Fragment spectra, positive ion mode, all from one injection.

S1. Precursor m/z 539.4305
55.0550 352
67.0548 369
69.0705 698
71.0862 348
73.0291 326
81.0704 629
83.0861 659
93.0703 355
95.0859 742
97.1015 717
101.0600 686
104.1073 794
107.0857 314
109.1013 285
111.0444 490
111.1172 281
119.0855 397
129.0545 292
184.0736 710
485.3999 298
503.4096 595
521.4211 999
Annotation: Precursor loses H2O to 521.4211, 3 H2O to 485.3999. Small ions: 129.0545 C6H9O3+, 119.0855 C9H11+, 111.1172 C8H15+, 111.0444 C6H7O2+, 109.1013 C8H13+, 107.0857 C8H11+, 104.1073 C5H14NO+, 101.0600 C5H9O2+, 97.1015 C7H13+, 95.0859 C7H11+, 93.0703 C7H9+, 83.0861 C6H11+, 81.0704 C6H9+, 73.0291 C3H5O2+, 71.0862 C5H11+, 69.0705 C5H9+, 67.0548 C5H7+. Commonly read as 104.1073 (choline), though other structures fit. RT = 352 s

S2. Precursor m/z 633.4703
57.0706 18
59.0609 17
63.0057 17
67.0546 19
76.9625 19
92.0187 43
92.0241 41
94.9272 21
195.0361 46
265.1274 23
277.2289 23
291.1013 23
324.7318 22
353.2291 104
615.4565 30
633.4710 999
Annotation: Small ions: 92.0241 C4H2N3+, 67.0546 C5H7+, 59.0609 C2H7N2+. RT = 346 s

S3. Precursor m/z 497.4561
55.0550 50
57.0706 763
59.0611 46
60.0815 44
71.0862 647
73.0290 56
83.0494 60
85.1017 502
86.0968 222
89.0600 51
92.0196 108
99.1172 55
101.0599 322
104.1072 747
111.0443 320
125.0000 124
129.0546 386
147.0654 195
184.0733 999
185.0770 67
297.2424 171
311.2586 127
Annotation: Small ions: 147.0654 C6H11O4+, 129.0546 C6H9O3+, 111.0443 C6H7O2+, 104.1072 C5H14NO+, 101.0599 C5H9O2+, 99.1172 C7H15+, 89.0600 C4H9O2+, 86.0968 C5H12N+, 85.1017 C6H13+, 83.0494 C5H7O+, 73.0290 C3H5O2+, 71.0862 C5H11+. Commonly read as 104.1072 (choline), though other structures fit. RT = 359 s

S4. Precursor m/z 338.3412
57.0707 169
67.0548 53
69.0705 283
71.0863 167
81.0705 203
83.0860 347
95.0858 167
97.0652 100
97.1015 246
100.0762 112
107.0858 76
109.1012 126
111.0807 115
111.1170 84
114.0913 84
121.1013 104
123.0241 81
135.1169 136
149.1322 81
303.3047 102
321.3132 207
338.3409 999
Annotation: Tentatively the lipid FA 22:1 amide (C22H43NO, [M+H]+). Confidence 0.58. RT = 349 s.
Fragment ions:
57.0707 C4H9+
67.0548 C5H7+
69.0705 C5H9+
71.0863 C5H11+
81.0705 C6H9+
83.0860 C6H11+
95.0858 C7H11+
97.0652 C6H9O+
97.1015 C7H13+
100.0762 C5H10NO+
107.0858 C8H11+
109.1012 C8H13+
111.0807 C7H11O+
111.1170 C8H15+
114.0913 C6H12NO+
121.1013 C9H13+
135.1169 C10H15+
149.1322 C11H17+ loss of C11H27NO
303.3047 C22H39+ loss of H2O + NH3
338.3409 C22H44NO+ (precursor)

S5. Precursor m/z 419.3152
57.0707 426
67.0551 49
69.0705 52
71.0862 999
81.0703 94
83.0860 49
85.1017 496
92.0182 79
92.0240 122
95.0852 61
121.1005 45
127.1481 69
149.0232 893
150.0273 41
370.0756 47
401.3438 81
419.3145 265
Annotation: Ion C26H43O4+, likely [M+H]+ of C26H42O4; structure open. Likely class: Benzene and substituted derivatives. Confidence 0.96. RT = 346 s.
Fragment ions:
57.0707 C4H9+
67.0551 C5H7+
69.0705 C5H9+
71.0862 C5H11+
81.0703 C6H9+
83.0860 C6H11+
85.1017 C6H13+
95.0852 C7H11+
121.1005 C9H13+
127.1481 C9H19+
149.0232 C8H5O3+
419.3145 C26H43O4+ (precursor)
Chance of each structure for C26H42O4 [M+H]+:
0.30 Diisononyl phthalate, CC(C)CCCCCCOC(=O)c1ccccc1C(=O)OCCCCCCC(C)C
0.05 Bis(3,5,5-trimethylhexyl) phthalate, CC(CCOC(=O)c1ccccc1C(=O)OCCC(C)CC(C)(C)C)CC(C)(C)C
0.03 bis(2,4-dimethylheptyl) benzene-1,2-dicarboxylate, CCCC(C)CC(C)COC(=O)c1ccccc1C(=O)OCC(C)CC(C)CCC
0.62 something else

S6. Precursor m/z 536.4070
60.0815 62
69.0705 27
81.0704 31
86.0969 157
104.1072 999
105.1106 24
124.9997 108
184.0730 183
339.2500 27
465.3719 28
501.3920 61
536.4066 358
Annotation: Likely the lipid LPC O-20:1 (C28H58NO6P, [M+H]+). Confidence 0.85. RT = 344 s.
Fragment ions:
60.0815 C3H10N+
86.0969 C5H12N+
104.1072 C5H14NO+
124.9997 C2H6O4P+
184.0730 C5H15NO4P+
536.4066 C28H59NO6P+ (precursor)

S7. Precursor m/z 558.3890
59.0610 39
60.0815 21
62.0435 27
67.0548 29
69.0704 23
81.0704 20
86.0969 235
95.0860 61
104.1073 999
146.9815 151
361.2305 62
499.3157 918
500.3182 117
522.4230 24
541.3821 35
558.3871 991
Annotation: Small ions: 104.1073 C5H14NO+, 95.0860 C7H11+, 86.0969 C5H12N+. Commonly read as 104.1073 (choline), 86.0969 (leucine or isoleucine immonium), though other structures fit. RT = 345 s

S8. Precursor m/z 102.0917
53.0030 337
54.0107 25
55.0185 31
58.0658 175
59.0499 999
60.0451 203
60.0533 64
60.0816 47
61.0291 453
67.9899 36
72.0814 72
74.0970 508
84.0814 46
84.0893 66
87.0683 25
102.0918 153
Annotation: Ion formula probably C5H12NO+. Confidence 0.90. RT = 345 s.
Fragment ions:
58.0658 C3H8N+ loss of C2H4O
59.0499 C3H7O+ loss of C2H5N
60.0451 C2H6NO+ loss of C3H6
60.0816 C3H10N+ loss of C2H2O
72.0814 C4H10N+ loss of CH2O
74.0970 C4H12N+ loss of CO
84.0814 C5H10N+ loss of H2O
102.0918 C5H12NO+ (precursor)

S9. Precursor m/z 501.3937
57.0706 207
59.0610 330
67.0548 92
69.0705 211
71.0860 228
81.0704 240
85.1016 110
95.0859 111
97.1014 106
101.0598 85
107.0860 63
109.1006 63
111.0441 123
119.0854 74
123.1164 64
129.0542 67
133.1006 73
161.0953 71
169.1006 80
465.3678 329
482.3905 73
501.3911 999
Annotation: Small ions: 119.0854 C9H11+, 111.0441 C6H7O2+, 107.0860 C8H11+, 101.0598 C5H9O2+, 97.1014 C7H13+, 95.0859 C7H11+, 85.1016 C6H13+, 81.0704 C6H9+, 71.0860 C5H11+, 69.0705 C5H9+, 67.0548 C5H7+, 59.0610 C2H7N2+. RT = 346 s

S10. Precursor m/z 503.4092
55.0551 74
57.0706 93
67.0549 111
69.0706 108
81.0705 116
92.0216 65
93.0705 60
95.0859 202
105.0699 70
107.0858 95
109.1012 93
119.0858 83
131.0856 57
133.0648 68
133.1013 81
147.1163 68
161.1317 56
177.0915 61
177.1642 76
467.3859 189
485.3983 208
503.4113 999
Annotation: Ion formula C32H55O4+; adduct and structure open. Confidence 0.98. RT = 356 s.
Fragment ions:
55.0551 C4H7+
57.0706 C4H9+
67.0549 C5H7+
69.0706 C5H9+
81.0705 C6H9+
93.0705 C7H9+
95.0859 C7H11+
105.0699 C8H9+
107.0858 C8H11+
109.1012 C8H13+
119.0858 C9H11+
131.0856 C10H11+
133.0648 C9H9O+
133.1013 C10H13+
147.1163 C11H15+
177.0915 C11H13O2+
177.1642 C13H21+
503.4113 C32H55O4+ (precursor)

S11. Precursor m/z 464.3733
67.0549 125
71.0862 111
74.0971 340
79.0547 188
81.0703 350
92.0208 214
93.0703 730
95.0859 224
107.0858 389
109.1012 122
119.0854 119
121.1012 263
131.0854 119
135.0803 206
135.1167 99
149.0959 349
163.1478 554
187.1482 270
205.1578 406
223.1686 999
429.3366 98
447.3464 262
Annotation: Ion formula probably C28H50NO4+. Confidence 0.50. RT = 350 s.
Fragment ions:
67.0549 C5H7+
71.0862 C5H11+
74.0971 C4H12N+
79.0547 C6H7+
81.0703 C6H9+
93.0703 C7H9+
95.0859 C7H11+
107.0858 C8H11+
109.1012 C8H13+
119.0854 C9H11+
121.1012 C9H13+
131.0854 C10H11+
135.0803 C9H11O+
135.1167 C10H15+
149.0959 C10H13O+
163.1478 C12H19+
187.1482 C14H19+
429.3366 C28H45O3+ loss of H2O + NH3

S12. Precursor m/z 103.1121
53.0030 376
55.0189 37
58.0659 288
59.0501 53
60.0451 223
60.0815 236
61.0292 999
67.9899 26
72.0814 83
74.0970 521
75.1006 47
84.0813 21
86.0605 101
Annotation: Small ions: 74.0970 C4H12N+, 72.0814 C4H10N+. RT = 344 s

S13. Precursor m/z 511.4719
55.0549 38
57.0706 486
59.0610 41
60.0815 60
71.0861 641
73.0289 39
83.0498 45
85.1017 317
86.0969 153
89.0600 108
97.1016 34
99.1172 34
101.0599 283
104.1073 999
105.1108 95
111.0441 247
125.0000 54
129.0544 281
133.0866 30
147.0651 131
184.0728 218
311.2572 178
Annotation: Small ions: 111.0441 C6H7O2+, 104.1073 C5H14NO+, 101.0599 C5H9O2+, 89.0600 C4H9O2+, 86.0969 C5H12N+, 85.1017 C6H13+, 71.0861 C5H11+. Commonly read as 104.1073 (choline), though other structures fit. RT = 355 s

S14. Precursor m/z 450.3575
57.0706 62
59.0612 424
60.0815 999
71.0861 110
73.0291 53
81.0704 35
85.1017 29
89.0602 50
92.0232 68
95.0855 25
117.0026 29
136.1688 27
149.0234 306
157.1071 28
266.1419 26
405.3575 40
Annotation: Small ions: 149.0234 C8H5O3+, 89.0602 C4H9O2+, 73.0291 C3H5O2+, 71.0861 C5H11+. Commonly read as 149.0234 (phthalate), though other structures fit. RT = 355 s

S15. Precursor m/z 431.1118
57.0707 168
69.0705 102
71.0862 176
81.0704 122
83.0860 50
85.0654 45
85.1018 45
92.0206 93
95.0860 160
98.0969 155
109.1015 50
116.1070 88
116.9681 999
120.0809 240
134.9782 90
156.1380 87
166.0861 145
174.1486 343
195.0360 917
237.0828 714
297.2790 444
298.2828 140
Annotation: Small ions: 120.0809 C8H10N+, 116.1070 C6H14NO+, 98.0969 C6H12N+, 95.0860 C7H11+, 83.0860 C6H11+, 81.0704 C6H9+, 69.0705 C5H9+. Commonly read as 120.0809 (phenylalanine immonium), though other structures fit. RT = 347 s

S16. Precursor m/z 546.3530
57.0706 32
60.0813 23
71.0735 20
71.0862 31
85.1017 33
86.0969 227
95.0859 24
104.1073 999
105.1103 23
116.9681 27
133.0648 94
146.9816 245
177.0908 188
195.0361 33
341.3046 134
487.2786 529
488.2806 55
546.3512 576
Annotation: Ion C26H54NNaO7P+, likely [M+Na]+ of C26H54NO7P; structure open. Likely class: Glycerophospholipids. Confidence 0.97. RT = 344 s.
Fragment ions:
86.0969 C5H12N+
104.1073 C5H14NO+
133.0648 C9H9O+
146.9816 C2H5NaO4P+
177.0908 C11H13O2+
546.3512 C26H54NNaO7P+ (precursor)

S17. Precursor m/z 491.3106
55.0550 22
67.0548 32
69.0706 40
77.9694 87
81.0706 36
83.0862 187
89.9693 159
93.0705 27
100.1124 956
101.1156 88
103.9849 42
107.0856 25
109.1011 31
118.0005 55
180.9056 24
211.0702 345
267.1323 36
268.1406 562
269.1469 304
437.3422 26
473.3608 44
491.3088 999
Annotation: Small ions: 100.1124 C6H14N+, 83.0862 C6H11+. RT = 347 s

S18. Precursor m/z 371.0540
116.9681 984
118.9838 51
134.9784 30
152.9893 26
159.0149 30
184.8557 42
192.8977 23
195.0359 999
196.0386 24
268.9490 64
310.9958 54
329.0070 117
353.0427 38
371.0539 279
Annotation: Reads as metal adduct ion. Confidence 0.78. RT = 348 s

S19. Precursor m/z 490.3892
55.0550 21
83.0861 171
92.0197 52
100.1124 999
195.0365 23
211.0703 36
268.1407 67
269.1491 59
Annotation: Formula candidates: C30H52NO4+, score 0.69. If right, neutral C30H51NO4, [M+H]+. If C30H52NO4+: peaks explained: 100.1124 C6H14N+, 83.0861 C6H11+. RT = 351 s

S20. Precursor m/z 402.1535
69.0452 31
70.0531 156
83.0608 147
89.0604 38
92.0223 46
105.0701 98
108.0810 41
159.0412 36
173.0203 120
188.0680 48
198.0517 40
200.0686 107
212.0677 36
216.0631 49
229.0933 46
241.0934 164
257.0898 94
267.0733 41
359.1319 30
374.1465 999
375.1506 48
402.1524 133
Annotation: Small ions: 105.0701 C8H9+, 83.0608 C4H7N2+. RT = 347 s

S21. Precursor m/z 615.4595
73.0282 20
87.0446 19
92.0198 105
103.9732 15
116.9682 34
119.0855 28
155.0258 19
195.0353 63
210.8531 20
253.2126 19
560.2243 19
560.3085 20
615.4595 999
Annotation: Ion formula probably C36H64NaO6+. This scan alone may not settle the call. RT = 358 s

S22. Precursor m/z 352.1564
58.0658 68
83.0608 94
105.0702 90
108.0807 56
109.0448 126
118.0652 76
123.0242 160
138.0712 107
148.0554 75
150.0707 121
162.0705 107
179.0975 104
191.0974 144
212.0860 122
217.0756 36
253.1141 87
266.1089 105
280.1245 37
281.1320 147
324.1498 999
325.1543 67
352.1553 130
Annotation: Small ions: 118.0652 C8H8N+, 108.0807 C7H10N+, 105.0702 C8H9+, 83.0608 C4H7N2+. RT = 354 s

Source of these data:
Mass spectrometer: Q-Exactive MS
Study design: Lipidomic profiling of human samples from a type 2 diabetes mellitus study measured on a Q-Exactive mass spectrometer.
Run type: pooled QC
Study: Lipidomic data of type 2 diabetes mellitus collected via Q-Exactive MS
Keywords: metabolomics
Accession: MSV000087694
